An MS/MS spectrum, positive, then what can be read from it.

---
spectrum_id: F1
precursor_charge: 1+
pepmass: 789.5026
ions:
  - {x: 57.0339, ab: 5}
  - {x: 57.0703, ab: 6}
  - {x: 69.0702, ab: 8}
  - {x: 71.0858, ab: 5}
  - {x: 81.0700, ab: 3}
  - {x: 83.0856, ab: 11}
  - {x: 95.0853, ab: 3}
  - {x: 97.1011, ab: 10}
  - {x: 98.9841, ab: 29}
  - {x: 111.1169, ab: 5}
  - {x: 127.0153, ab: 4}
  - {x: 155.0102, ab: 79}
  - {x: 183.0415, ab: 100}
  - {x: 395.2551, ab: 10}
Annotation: Ion formula probably C38H79O12P2+. Another ion of the same compound would help confirm this. Confidence 0.67. RT 392 s.
Peaks: 57.0339 C3H5O+; 57.0703 C4H9+; 69.0702 C5H9+; 71.0858 C5H11+; 83.0856 C6H11+; 97.1011 C7H13+; 98.9841 H4O4P+; 111.1169 C8H15+; 127.0153 C2H8O4P+; 155.0102 C3H8O5P+; 183.0415 C5H12O5P+; 395.2551 C19H40O6P+

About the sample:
Source given for the study: environmental samples
Mass spectrometer: Q Exactive
Method: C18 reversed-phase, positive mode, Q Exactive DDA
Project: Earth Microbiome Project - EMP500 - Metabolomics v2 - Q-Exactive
